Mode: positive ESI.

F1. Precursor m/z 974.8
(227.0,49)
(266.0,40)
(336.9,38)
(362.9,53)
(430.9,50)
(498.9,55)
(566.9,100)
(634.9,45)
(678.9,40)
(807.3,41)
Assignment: Best ion formula, uncertain: C63H108NO6+. A better scan would help confirm this. RT = 634 s

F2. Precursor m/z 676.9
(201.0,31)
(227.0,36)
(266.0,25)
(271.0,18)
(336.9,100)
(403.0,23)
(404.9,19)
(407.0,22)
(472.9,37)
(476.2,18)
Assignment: Likely inorganic or metal-containing ion. (p = 0.65). RT = 644 s

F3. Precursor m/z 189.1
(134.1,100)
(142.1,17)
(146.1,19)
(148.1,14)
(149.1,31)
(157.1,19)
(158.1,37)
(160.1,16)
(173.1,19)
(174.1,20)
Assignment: Composition C12H17N2+; not identified further. A better scan would help confirm this. RT = 665 s

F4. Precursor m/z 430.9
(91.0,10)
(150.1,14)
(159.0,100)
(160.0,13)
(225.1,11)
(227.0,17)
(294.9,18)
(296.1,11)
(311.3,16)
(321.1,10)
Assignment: Likely inorganic or metal-containing ion. A better scan would help confirm this. (p = 0.76). RT = 628 s

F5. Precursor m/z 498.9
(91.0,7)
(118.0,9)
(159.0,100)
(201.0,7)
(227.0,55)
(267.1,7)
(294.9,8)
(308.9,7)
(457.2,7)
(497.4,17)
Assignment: Likely inorganic or metal-containing ion. A better scan would help confirm this. (p = 0.70). RT = 623 s

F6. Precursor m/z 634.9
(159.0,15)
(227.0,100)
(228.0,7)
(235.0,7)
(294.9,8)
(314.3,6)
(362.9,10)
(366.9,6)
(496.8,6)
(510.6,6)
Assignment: Likely inorganic or metal-containing ion. A better scan would help confirm this. (p = 0.77). RT = 624 s

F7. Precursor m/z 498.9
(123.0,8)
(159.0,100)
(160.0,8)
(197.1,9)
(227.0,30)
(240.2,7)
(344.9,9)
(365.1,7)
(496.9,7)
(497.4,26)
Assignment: Likely inorganic or metal-containing ion. A better scan would help confirm this. (p = 0.71). RT = 621 s

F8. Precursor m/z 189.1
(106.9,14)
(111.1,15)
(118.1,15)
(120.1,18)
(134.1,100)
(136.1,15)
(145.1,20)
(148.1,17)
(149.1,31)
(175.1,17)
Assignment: Composition C12H17N2+; not identified further. A better scan would help confirm this. RT = 596 s

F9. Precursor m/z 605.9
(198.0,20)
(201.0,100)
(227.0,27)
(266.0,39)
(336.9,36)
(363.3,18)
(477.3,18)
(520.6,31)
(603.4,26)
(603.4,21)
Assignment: Likely inorganic or metal-containing ion. (p = 0.65). RT = 658 s

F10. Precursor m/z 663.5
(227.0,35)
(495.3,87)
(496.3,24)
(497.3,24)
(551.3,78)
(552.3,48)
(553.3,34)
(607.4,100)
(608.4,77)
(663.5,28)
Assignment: Best ion formula, uncertain: C42H64O4P+. A better scan would help confirm this. RT = 676 s

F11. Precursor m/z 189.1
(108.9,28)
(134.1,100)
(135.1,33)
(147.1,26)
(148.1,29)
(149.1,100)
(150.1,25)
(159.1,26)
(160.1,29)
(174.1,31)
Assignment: C12H17N2+; most likely C12H16N2 as [M+H]+. No structure assigned. RT = 628 s

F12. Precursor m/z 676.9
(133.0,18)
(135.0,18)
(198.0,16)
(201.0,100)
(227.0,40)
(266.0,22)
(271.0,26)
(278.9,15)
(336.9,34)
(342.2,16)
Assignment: Likely inorganic or metal-containing ion. (p = 0.65). RT = 677 s

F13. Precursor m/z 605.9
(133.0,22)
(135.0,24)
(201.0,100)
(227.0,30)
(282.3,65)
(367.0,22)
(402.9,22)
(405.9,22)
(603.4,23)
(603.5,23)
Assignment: Likely inorganic or metal-containing ion. (p = 0.65). RT = 659 s

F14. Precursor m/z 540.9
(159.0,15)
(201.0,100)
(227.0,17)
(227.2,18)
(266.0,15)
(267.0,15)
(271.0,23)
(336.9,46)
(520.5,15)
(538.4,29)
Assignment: Likely inorganic or metal-containing ion. (p = 0.65). RT = 597 s

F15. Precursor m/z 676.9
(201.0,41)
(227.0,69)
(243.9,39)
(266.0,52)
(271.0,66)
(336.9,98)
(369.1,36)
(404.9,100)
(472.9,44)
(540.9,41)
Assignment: Likely inorganic or metal-containing ion. (p = 0.65). RT = 642 s

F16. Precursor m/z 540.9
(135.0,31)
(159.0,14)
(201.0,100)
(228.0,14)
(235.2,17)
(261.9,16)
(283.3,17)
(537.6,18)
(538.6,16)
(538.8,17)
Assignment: Likely inorganic or metal-containing ion. (p = 0.65). RT = 596 s

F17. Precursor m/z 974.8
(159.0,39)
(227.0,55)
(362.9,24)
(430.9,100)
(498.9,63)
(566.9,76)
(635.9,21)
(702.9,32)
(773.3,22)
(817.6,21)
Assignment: Best ion formula, uncertain: C63H108NO6+. A better scan would help confirm this. RT = 642 s

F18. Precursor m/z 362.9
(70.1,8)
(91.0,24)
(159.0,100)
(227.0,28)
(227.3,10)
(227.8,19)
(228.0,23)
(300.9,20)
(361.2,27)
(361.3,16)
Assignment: Likely inorganic or metal-containing ion. (p = 0.80). RT = 603 s

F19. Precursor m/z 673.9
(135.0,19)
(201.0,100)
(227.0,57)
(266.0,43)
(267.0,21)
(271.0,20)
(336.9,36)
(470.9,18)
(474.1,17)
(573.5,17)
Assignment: Likely inorganic or metal-containing ion. (p = 0.65). RT = 669 s

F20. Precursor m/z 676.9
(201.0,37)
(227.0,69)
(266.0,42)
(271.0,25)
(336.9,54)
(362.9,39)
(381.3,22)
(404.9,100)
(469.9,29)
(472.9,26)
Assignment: Likely inorganic or metal-containing ion. (p = 0.65). RT = 680 s

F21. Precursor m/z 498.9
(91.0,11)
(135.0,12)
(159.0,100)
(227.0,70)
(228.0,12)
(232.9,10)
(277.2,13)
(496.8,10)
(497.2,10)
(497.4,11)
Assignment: Likely inorganic or metal-containing ion. A better scan would help confirm this. (p = 0.71). RT = 628 s

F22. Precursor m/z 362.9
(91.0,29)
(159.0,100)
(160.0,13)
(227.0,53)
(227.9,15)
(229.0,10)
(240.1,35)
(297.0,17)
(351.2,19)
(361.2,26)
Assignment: Likely inorganic or metal-containing ion. (p = 0.80). RT = 668 s

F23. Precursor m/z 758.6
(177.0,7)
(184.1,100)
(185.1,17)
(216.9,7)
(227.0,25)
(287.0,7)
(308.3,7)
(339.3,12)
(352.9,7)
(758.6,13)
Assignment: Likely the lipid PC 34:2 (C42H80NO8P, [M+H]+). A better scan would help confirm this. (p = 0.86). RT = 598 s

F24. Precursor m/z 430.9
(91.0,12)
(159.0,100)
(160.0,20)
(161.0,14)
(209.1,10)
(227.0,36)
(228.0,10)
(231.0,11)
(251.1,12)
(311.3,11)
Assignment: Likely inorganic or metal-containing ion. A better scan would help confirm this. (p = 0.72). RT = 659 s

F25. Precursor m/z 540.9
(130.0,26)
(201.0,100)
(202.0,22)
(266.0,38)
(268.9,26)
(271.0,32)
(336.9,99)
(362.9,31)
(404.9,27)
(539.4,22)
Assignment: Likely inorganic or metal-containing ion. (p = 0.65). RT = 641 s

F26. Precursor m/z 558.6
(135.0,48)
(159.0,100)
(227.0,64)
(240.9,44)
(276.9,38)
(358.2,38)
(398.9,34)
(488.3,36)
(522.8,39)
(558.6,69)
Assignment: Likely inorganic or metal-containing ion. (p = 0.65). RT = 607 s

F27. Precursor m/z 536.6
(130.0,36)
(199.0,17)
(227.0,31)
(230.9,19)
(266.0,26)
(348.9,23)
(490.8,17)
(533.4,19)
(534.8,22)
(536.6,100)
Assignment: Likely inorganic or metal-containing ion. (p = 0.65). RT = 610 s

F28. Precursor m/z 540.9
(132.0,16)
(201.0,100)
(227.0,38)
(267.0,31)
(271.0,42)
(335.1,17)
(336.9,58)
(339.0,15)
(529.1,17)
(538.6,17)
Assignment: Likely inorganic or metal-containing ion. (p = 0.65). RT = 631 s

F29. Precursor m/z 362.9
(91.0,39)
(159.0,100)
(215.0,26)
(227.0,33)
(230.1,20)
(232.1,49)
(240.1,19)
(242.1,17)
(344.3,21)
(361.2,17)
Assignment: Likely inorganic or metal-containing ion. A better scan would help confirm this. (p = 0.73). RT = 667 s

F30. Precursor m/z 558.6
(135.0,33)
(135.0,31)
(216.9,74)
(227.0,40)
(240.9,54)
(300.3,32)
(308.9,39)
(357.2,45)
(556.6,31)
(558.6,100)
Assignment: Likely inorganic or metal-containing ion. (p = 0.65). RT = 599 s

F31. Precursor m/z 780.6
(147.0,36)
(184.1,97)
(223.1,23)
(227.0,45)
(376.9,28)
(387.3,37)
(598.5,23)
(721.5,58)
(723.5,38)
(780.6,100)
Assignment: Best ion formula, uncertain: C44H79NO8P+. A better scan would help confirm this. RT = 601 s

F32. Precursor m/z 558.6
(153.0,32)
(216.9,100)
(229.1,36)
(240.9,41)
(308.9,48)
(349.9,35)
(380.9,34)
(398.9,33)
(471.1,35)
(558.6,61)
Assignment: Likely inorganic or metal-containing ion. (p = 0.65). RT = 600 s

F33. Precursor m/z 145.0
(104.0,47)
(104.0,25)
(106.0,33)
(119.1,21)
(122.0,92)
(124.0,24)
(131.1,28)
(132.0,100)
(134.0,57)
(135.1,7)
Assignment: Likely inorganic or metal-containing ion. (p = 0.80). RT = 652 s

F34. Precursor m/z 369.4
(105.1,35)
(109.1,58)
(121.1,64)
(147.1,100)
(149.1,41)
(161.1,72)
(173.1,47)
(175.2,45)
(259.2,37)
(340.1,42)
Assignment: Composition C27H45+; not identified further. A better scan would help confirm this. RT = 638 s

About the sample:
Species: Homo sapiens
Mass spectrometer: maXis
Study design: Longitudinal sputum samples from cystic fibrosis patients were profiled by untargeted LC-MS/MS to see how the sputum metabolome changes through pulmonary exacerbation, treatment and stable periods. The design also examines patient-to-patient variation, including one patient followed over several exacerbations.
Clinical group: cystic fibrosis
Material: sputum
Extract: ethyl acetate then methanol
Method: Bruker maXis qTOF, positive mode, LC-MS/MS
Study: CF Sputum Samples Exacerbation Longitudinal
Tags: cystic fibrosis, sputum
